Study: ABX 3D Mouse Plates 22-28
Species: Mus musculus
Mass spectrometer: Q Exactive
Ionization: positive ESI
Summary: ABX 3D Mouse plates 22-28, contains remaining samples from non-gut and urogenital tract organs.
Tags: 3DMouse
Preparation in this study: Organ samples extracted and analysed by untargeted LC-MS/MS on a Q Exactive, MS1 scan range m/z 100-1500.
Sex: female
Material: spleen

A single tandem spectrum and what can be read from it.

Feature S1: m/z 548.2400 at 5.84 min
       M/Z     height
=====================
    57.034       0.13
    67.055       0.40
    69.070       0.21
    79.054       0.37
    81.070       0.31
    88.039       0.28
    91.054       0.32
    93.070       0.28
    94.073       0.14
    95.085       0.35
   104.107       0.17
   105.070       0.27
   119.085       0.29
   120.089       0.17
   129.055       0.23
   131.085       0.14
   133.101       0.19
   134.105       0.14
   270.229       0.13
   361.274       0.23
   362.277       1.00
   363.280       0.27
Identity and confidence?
Small ions: 133.101 C10H13+, 131.085 C10H11+, 129.055 C6H9O3+, 119.085 C9H11+, 105.070 C8H9+, 104.107 C5H14NO+, 95.085 C7H11+, 93.070 C7H9+, 91.054 C7H7+, 88.039 C3H6NO2+, 81.070 C6H9+, 79.054 C6H7+, 69.070 C5H9+, 67.055 C5H7+, 57.034 C3H5O+. No confident formula. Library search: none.
